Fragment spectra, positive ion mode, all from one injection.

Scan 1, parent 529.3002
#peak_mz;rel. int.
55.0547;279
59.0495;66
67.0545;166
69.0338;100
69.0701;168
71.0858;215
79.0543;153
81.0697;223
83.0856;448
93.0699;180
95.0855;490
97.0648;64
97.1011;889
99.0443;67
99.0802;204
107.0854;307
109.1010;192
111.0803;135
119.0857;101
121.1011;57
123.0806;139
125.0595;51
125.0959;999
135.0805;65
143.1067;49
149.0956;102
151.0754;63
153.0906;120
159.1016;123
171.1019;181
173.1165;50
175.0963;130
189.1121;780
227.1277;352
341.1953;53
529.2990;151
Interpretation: Tentative formulas, best first: C27H45O10+ (100% of fragment height); C28H49O5S2+ (100% of fragment height). If C27H45O10+: fragments: 341.1953 C18H29O6+, 227.1277 C12H19O4+, 189.1121 C9H17O4+, 175.0963 C8H15O4+, 173.1165 C9H17O3+, 171.1019 C9H15O3+, 159.1016 C8H15O3+, 153.0906 C9H13O2+, 151.0754 C9H11O2+, 149.0956 C10H13O+, 143.1067 C8H15O2+, 125.0595 C7H9O2+, 119.0857 C9H11+, 111.0803 C7H11O+, 109.1010 C8H13+, 107.0854 C8H11+, 99.0802 C6H11O+, 99.0443 C5H7O2+, 97.1011 C7H13+, 97.0648 C6H9O+, 95.0855 C7H11+, 93.0699 C7H9+, 83.0856 C6H11+, 81.0697 C6H9+, 79.0543 C6H7+, 71.0858 C5H11+, 69.0701 C5H9+, 69.0338 C4H5O+, 67.0545 C5H7+, 59.0495 C3H7O+, 55.0547 C4H7+. RT = 5.7 min

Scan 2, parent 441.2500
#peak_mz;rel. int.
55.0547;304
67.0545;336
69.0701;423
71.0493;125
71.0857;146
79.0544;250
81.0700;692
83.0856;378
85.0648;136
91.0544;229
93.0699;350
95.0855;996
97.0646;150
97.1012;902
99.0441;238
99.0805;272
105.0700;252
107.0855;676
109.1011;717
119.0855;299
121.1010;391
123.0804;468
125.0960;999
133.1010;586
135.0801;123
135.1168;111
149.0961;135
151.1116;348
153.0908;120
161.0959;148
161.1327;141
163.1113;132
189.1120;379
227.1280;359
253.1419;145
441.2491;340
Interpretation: Fragments with one fitting formula: 163.1113 C11H15O+, 161.1327 C12H17+, 151.1116 C10H15O+, 149.0961 C10H13O+, 135.1168 C10H15+, 133.1010 C10H13+, 119.0855 C9H11+, 109.1011 C8H13+, 107.0855 C8H11+, 105.0700 C8H9+, 99.0805 C6H11O+, 99.0441 C5H7O2+, 97.1012 C7H13+, 97.0646 C6H9O+, 95.0855 C7H11+, 93.0699 C7H9+, 91.0544 C7H7+, 85.0648 C5H9O+, 83.0856 C6H11+, 81.0700 C6H9+, 79.0544 C6H7+, 71.0857 C5H11+, 71.0493 C4H7O+, 69.0701 C5H9+, 67.0545 C5H7+, 55.0547 C4H7+. Often a marker: 91.0544 (benzyl or tropylium); isomers are possible. RT = 5.7 min

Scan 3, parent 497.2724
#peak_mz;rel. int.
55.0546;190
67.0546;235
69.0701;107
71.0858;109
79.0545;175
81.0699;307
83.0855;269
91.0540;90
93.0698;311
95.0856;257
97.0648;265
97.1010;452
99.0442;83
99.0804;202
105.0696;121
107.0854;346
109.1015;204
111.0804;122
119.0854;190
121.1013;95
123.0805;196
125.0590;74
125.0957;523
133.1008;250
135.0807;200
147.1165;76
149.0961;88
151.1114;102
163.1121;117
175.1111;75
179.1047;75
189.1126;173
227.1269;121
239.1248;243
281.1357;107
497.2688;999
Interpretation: Fragments with one fitting formula: 163.1121 C11H15O+, 151.1114 C10H15O+, 149.0961 C10H13O+, 147.1165 C11H15+, 133.1008 C10H13+, 119.0854 C9H11+, 111.0804 C7H11O+, 109.1015 C8H13+, 107.0854 C8H11+, 105.0696 C8H9+, 99.0804 C6H11O+, 99.0442 C5H7O2+, 97.1010 C7H13+, 97.0648 C6H9O+, 95.0856 C7H11+, 93.0698 C7H9+, 91.0540 C7H7+, 83.0855 C6H11+, 81.0699 C6H9+, 79.0545 C6H7+, 71.0858 C5H11+, 69.0701 C5H9+, 67.0546 C5H7+, 55.0546 C4H7+. Often a marker: 91.0540 (benzyl or tropylium); isomers are possible. Tentative formulas, best first: C26H41O9+ (95% of fragment height). RT = 5.7 min

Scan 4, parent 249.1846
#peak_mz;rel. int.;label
56.9652;222;
67.0546;211;C5H7+ (C11H18O2 lost)
69.0702;169;C5H9+ (C11H16O2 lost)
71.0857;280;C5H11+ (C11H14O2 lost)
79.0544;159;C6H7+ (C10H18O2 lost)
81.0699;342;C6H9+ (C10H16O2 lost)
91.0542;168;C7H7+ (C9H18O2 lost)
93.0699;315;C7H9+ (C9H16O2 lost)
95.0490;106;C6H7O+ (C10H18O lost)
95.0853;273;C7H11+ (C9H14O2 lost)
97.0644;179;C6H9O+ (C10H16O lost)
99.0804;139;C6H11O+ (C10H14O lost)
105.0698;174;C8H9+ (C8H16O2 lost)
107.0853;178;C8H11+ (C8H14O2 lost)
109.1011;192;C8H13+ (C8H12O2 lost)
111.0802;138;C7H11O+ (C9H14O lost)
119.0856;280;C9H11+ (C7H14O2 lost)
121.1011;258;
123.0805;145;
133.1010;233;C10H13+ (C6H12O2 lost)
135.1167;148;C10H15+ (C6H10O2 lost)
145.1010;126;C11H13+ (C5H12O2 lost)
147.0802;97;C10H11O+ (C6H14O lost)
147.1168;168;C11H15+ (C5H10O2 lost)
149.0958;134;C10H13O+ (C6H12O lost)
151.1115;181;C10H15O+ (C6H10O lost)
161.0959;106;C11H13O+ (C5H12O lost)
163.1115;324;C11H15O+ (C5H10O lost)
179.0019;110;
189.1273;136;C13H17O+ (C3H8O lost)
197.0119;999;
203.1431;97;C14H19O+ (C2H6O lost)
215.0227;397;
231.1373;153;
231.1740;126;C16H23O+ (H2O lost)
249.1848;861;precursor
Interpretation: Tentative composition C16H25O2+. RT = 5.8 min

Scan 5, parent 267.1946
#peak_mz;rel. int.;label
55.0547;181;C4H7+
57.0702;164;C4H9+
67.0545;295;C5H7+
69.0702;254;C5H9+ (C11H18O3 lost)
71.0494;144;C4H7O+ (C12H20O2 lost)
71.0857;442;C5H11+ (C11H16O3 lost)
79.0544;173;C6H7+ (C10H20O3 lost)
81.0700;486;C6H9+ (C10H18O3 lost)
83.0856;167;C6H11+ (C10H16O3 lost)
85.0649;157;C5H9O+ (C11H18O2 lost)
93.0697;236;C7H9+ (C9H18O3 lost)
95.0491;171;C6H7O+ (C10H20O2 lost)
95.0854;552;C7H11+ (C9H16O3 lost)
97.0648;175;C6H9O+ (C10H18O2 lost)
97.1012;147;C7H13+ (C9H14O3 lost)
99.0804;351;C6H11O+ (C10H16O2 lost)
105.0334;243;C7H5O+ (C9H22O2 lost)
105.0698;138;C8H9+ (C8H18O3 lost)
107.0854;199;C8H11+ (C8H16O3 lost)
109.0647;217;C7H9O+ (C9H18O2 lost)
109.1011;245;C8H13+ (C8H14O3 lost)
111.0804;147;C7H11O+ (C9H16O2 lost)
119.0854;237;C9H11+ (C7H16O3 lost)
121.1012;198;
123.0802;263;
133.1011;232;C10H13+ (C6H14O3 lost)
137.0959;248;C9H13O+ (C7H14O2 lost)
151.1116;251;C10H15O+ (C6H12O2 lost)
179.0019;168;
197.0120;999;
209.1172;184;C12H17O3+ (C4H10 lost)
215.0224;328;
221.1901;225;C15H25O+ (CH2O2 lost)
225.1845;472;C14H25O2+ (C2H2O lost)
249.1849;480;C16H25O2+ (H2O lost)
267.1954;999;precursor
Interpretation: Tentative composition C16H27O3+. RT = 5.8 min

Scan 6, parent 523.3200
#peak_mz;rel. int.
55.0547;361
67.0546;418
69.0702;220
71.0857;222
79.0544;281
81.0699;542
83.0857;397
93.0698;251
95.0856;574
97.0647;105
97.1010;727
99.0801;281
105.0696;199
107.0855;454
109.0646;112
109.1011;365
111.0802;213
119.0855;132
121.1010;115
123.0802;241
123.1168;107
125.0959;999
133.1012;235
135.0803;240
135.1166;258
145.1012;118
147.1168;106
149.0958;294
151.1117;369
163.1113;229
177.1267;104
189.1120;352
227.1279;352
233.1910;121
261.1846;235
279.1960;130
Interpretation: Fragments with one fitting formula: 163.1113 C11H15O+, 151.1117 C10H15O+, 149.0958 C10H13O+, 147.1168 C11H15+, 145.1012 C11H13+, 135.1166 C10H15+, 133.1012 C10H13+, 123.1168 C9H15+, 119.0855 C9H11+, 111.0802 C7H11O+, 109.1011 C8H13+, 109.0646 C7H9O+, 107.0855 C8H11+, 105.0696 C8H9+, 99.0801 C6H11O+, 97.1010 C7H13+, 97.0647 C6H9O+, 95.0856 C7H11+, 93.0698 C7H9+, 83.0857 C6H11+, 81.0699 C6H9+, 79.0544 C6H7+, 71.0857 C5H11+, 69.0702 C5H9+, 67.0546 C5H7+, 55.0547 C4H7+. Tentative formulas, best first: C28H47N2O5S+ (100% of fragment height). RT = 5.8 min

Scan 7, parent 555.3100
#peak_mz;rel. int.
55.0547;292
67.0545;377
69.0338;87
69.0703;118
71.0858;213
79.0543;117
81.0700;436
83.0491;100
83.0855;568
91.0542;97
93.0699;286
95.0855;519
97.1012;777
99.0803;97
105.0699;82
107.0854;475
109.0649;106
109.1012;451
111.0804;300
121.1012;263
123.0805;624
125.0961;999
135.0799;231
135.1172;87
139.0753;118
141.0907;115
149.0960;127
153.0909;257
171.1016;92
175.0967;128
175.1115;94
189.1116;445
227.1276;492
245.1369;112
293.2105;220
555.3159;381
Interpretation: Tentative formulas, best first: C36H43O5+ (100% of fragment height). If C36H43O5+: fragment formulas: 293.2105 C18H29O3+, 227.1276 C12H19O4+, 189.1116 C9H17O4+, 175.1115 C12H15O+, 175.0967 C8H15O4+, 171.1016 C9H15O3+, 153.0909 C9H13O2+, 149.0960 C10H13O+, 141.0907 C8H13O2+, 139.0753 C8H11O2+, 135.1172 C10H15+, 111.0804 C7H11O+, 109.1012 C8H13+, 109.0649 C7H9O+, 107.0854 C8H11+, 105.0699 C8H9+, 99.0803 C6H11O+, 97.1012 C7H13+, 95.0855 C7H11+, 93.0699 C7H9+, 91.0542 C7H7+, 83.0855 C6H11+, 83.0491 C5H7O+, 81.0700 C6H9+, 79.0543 C6H7+, 71.0858 C5H11+, 69.0703 C5H9+, 69.0338 C4H5O+, 67.0545 C5H7+, 55.0547 C4H7+. RT = 5.8 min

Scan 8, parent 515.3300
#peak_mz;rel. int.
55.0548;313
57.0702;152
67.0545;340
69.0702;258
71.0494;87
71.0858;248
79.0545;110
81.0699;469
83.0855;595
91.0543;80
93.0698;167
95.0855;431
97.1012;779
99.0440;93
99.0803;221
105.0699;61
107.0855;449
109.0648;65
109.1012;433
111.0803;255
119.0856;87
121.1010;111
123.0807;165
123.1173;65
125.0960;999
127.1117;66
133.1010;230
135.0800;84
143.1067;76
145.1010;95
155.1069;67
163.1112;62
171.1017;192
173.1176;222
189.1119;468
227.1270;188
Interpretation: Fragments with one fitting formula: 173.1176 C9H17O3+, 171.1017 C9H15O3+, 163.1112 C11H15O+, 155.1069 C9H15O2+, 145.1010 C11H13+, 143.1067 C8H15O2+, 133.1010 C10H13+, 127.1117 C8H15O+, 119.0856 C9H11+, 111.0803 C7H11O+, 109.1012 C8H13+, 109.0648 C7H9O+, 107.0855 C8H11+, 105.0699 C8H9+, 99.0803 C6H11O+, 99.0440 C5H7O2+, 97.1012 C7H13+, 95.0855 C7H11+, 93.0698 C7H9+, 91.0543 C7H7+, 83.0855 C6H11+, 81.0699 C6H9+, 79.0545 C6H7+, 71.0858 C5H11+, 71.0494 C4H7O+, 69.0702 C5H9+, 67.0545 C5H7+, 57.0702 C4H9+. RT = 5.8 min

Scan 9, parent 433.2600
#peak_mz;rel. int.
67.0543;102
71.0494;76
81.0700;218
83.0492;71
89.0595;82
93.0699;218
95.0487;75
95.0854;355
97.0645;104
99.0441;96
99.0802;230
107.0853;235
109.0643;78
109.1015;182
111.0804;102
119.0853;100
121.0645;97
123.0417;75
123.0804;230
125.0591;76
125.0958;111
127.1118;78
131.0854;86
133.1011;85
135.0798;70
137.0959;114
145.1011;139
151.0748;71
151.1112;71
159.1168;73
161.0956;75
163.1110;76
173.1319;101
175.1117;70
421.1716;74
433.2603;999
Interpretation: Fragments with one fitting formula: 173.1319 C13H17+, 161.0956 C11H13O+, 159.1168 C12H15+, 151.1112 C10H15O+, 145.1011 C11H13+, 137.0959 C9H13O+, 133.1011 C10H13+, 131.0854 C10H11+, 127.1118 C8H15O+, 125.0591 C7H9O2+, 121.0645 C8H9O+, 119.0853 C9H11+, 111.0804 C7H11O+, 109.1015 C8H13+, 109.0643 C7H9O+, 107.0853 C8H11+, 99.0802 C6H11O+, 99.0441 C5H7O2+, 97.0645 C6H9O+, 95.0854 C7H11+, 95.0487 C6H7O+, 93.0699 C7H9+, 89.0595 C4H9O2+, 83.0492 C5H7O+, 81.0700 C6H9+, 71.0494 C4H7O+, 67.0543 C5H7+. Often a marker: 89.0595 (polyethylene glycol unit); isomers are possible. RT = 5.8 min

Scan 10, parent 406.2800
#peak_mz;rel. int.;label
55.0545;273;C4H7+
69.0701;374;C5H9+
71.0493;350;C4H7O+
71.0858;466;C5H11+
81.0699;999;C6H9+
83.0859;268;C6H11+
85.0649;261;C5H9O+
93.0697;825;C7H9+
95.0492;408;C6H7O+
95.0856;731;C7H11+
97.0651;419;C6H9O+
97.1009;291;C7H13+
99.0805;887;C6H11O+
107.0855;967;C8H11+
109.0649;438;C7H9O+
109.1011;473;C8H13+
111.0799;284;C7H11O+
119.0854;763;C9H11+
121.1008;418;
123.0800;831;
125.0958;858;
127.1119;363;C8H15O+
133.1009;426;C10H13+
135.0805;328;
145.1008;355;C11H13+
147.1165;296;C11H15+
149.0955;374;C10H13O+
151.1114;292;C10H15O+
153.0915;470;C9H13O2+
163.1110;349;C11H15O+
165.0907;440;C10H13O2+
191.1065;319;C12H15O2+
201.1474;307;
219.1380;248;C14H19O2+ (C6H21NO5 lost)
245.1370;338;
249.1467;361;
Interpretation: Likely formula C20H36O7 ([M+NH4]+, ion C20H40NO7+). This ion alone may not settle the call. RT = 5.9 min

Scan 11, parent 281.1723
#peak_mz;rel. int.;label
55.0547;245;C4H7+
57.0703;266;C4H9+
67.0545;324;C5H7+
69.0702;349;C5H9+
71.0857;287;C5H11+
79.0543;123;C6H7+
81.0700;546;C6H9+
83.0857;294;C6H11+ (C8H15NaO4 lost)
85.0648;131;C5H9O+ (C9H17NaO3 lost)
91.0540;127;C7H7+ (C7H19NaO4 lost)
93.0698;331;C7H9+ (C7H17NaO4 lost)
95.0490;114;C6H7O+ (C8H19NaO3 lost)
95.0854;616;C7H11+ (C7H15NaO4 lost)
97.0649;150;C6H9O+ (C8H17NaO3 lost)
97.1013;256;C7H13+ (C7H13NaO4 lost)
99.0803;176;C6H11O+ (C8H15NaO3 lost)
105.0698;175;C8H9+ (C6H17NaO4 lost)
107.0854;298;C8H11+ (C6H15NaO4 lost)
109.0650;71;C7H9O+ (C7H17NaO3 lost)
109.1012;307;C8H13+ (C6H13NaO4 lost)
119.0855;172;C9H11+ (C5H15NaO4 lost)
121.1011;202;
123.0803;175;
123.1167;148;C9H15+ (C5H11NaO4 lost)
133.1009;171;C10H13+ (C4H13NaO4 lost)
135.1161;108;C10H15+ (C4H11NaO4 lost)
137.0958;66;C9H13O+ (C5H13NaO3 lost)
139.0752;66;C8H11O2+ (C6H15NaO2 lost)
147.1169;158;C11H15+ (C3H11NaO4 lost)
151.1115;151;C10H15O+ (C4H11NaO3 lost)
161.1329;74;C12H17+ (C2H9NaO4 lost)
165.1266;62;C11H17O+ (C3H9NaO3 lost)
235.0964;234;
253.1057;67;
263.2001;133;
281.1724;999;precursor
Interpretation: Likely formula C14H26O4 ([M+Na]+, ion C14H26NaO4+). RT = 5.9 min.
Chance of each structure for C14H26O4 [M+Na]+: Tetradecanedioic acid, O=C(O)CCCCCCCCCCCCC(=O)O 17%; something else 83%

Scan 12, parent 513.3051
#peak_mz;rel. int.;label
55.0547;64;C4H7+
57.0704;62;C4H9+
67.0545;150;C5H7+
71.0857;52;C5H11+
81.0699;199;C6H9+
83.0493;45;C5H7O+
83.0855;134;C6H11+
85.0647;49;C5H9O+
93.0699;65;C7H9+
95.0489;41;C6H7O+
95.0854;254;C7H11+
97.0648;47;C6H9O+
97.1010;182;C7H13+
99.0442;50;C5H7O2+
99.0803;67;C6H11O+
107.0852;205;C8H11+
109.1007;225;C8H13+
111.0803;57;C7H11O+
119.0852;58;C9H11+
121.1009;121;
123.0802;68;
125.0962;314;
133.1008;40;C10H13+
135.0803;53;
149.0961;105;C10H13O+
153.0909;53;C9H13O2+
163.1115;45;C11H15O+
165.0914;43;C10H13O2+
167.1076;45;
189.1120;147;C9H17O4+
211.0943;241;C9H16NaO4+
223.1311;51;C11H20NaO3+
227.1275;113;C12H19O4+
257.1744;46;C14H25O4+
467.2619;999;C23H40NaO8+ (C2H6O lost)
468.2645;154;
Interpretation: Tentative composition C25H46NaO9+. RT = 5.9 min

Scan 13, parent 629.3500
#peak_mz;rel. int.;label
55.0547;333;C4H7+
67.0546;145;C5H7+
69.0699;103;C5H9+
71.0495;100;C4H7O+
79.0541;138;C6H7+
81.0699;304;C6H9+
83.0857;227;C6H11+
93.0696;234;C7H9+
95.0490;88;C6H7O+
95.0855;84;C7H11+
97.0648;103;C6H9O+
97.1010;557;C7H13+
99.0443;85;C5H7O2+
107.0854;545;C8H11+
109.0647;118;C7H9O+
109.1011;354;C8H13+
119.0850;108;C9H11+
121.1012;126;
125.0959;879;
131.0856;81;C10H11+
133.1011;397;C10H13+
135.0803;107;
135.1164;108;C10H15+
137.0957;111;C9H13O+
143.1064;79;C8H15O2+
151.1116;322;C10H15O+
153.0911;244;C9H13O2+
163.1115;230;C11H15O+
169.1220;83;C10H17O2+
189.1119;389;C9H17O4+
227.1275;999;C12H19O4+
245.1384;98;C12H21O5+
253.1440;346;C14H21O4+
405.2280;83;C23H33O6+
423.2382;219;C23H35O7+
441.2465;113;
Interpretation: Tentative composition C32H53O12+. A better scan would help confirm this. RT = 5.9 min

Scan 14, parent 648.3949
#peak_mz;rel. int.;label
55.0547;114;C4H7+
67.0546;135;C5H7+
69.0701;81;C5H9+
79.0543;108;C6H7+
81.0699;261;C6H9+
83.0857;238;C6H11+
93.0700;123;C7H9+
95.0855;260;C7H11+
97.1008;426;C7H13+
99.0438;94;C5H7O2+
107.0853;95;C8H11+
109.1013;220;C8H13+
111.0804;70;C7H11O+
119.0859;91;C9H11+
125.0959;958;
133.1010;74;C10H13+
135.0808;75;
135.1168;272;C10H15+
143.0865;68;
149.0966;75;C10H13O+
153.0909;222;C9H13O2+
153.1271;104;C10H17O+
163.1115;79;C11H15O+
171.1012;98;C9H15O3+
189.1127;682;C9H17O4+
217.1439;89;C11H21O4+
227.1280;999;C12H19O4+
228.1297;61;
241.1433;78;C13H21O4+
245.1370;100;
255.1579;388;
397.2230;62;C21H33O7+
415.2325;212;C21H35O8+
425.2531;362;C23H37O7+
443.2640;120;C23H39O8+
645.4836;71;
Interpretation: Tentative composition C32H58NO12+. RT = 6.0 min

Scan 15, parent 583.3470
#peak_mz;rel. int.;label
55.0547;280;C4H7+
67.0545;312;C5H7+
69.0338;103;C4H5O+
69.0701;74;C5H9+
71.0494;80;C4H7O+
79.0543;183;C6H7+
81.0700;490;C6H9+
83.0856;387;C6H11+
91.0541;101;C7H7+
93.0699;275;C7H9+
95.0853;139;C7H11+
97.1012;842;C7H13+
105.0697;99;C8H9+
107.0854;320;C8H11+
109.1010;174;C8H13+
111.0804;103;C7H11O+
121.1011;78;
123.0804;85;
123.1166;601;C9H15+
125.0960;999;
133.1010;318;C10H13+
135.0804;139;
149.0957;47;C10H13O+
151.1116;116;C10H15O+
153.0905;210;C9H13O2+
169.1223;92;C10H17O2+
171.1011;140;
187.1326;276;
189.1119;693;
227.1274;347;
243.1584;90;C13H23O4+
395.2430;82;
397.2220;134;
413.2528;103;
455.2238;110;
583.3450;99;precursor
Interpretation: Tentative composition C28H53N2NaO7P+. This ion alone may not settle the call. RT = 6.0 min

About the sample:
Species: Homo sapiens
Acquired on: Q Exactive
Preparation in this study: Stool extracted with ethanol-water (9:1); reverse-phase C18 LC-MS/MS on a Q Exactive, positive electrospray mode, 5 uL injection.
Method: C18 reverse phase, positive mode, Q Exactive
Extract: ethanol-water (9:1)
Material: stool
Time: visit 1
Treatment: sleep restriction/sleep loss
Study: ONR Primary - Stool
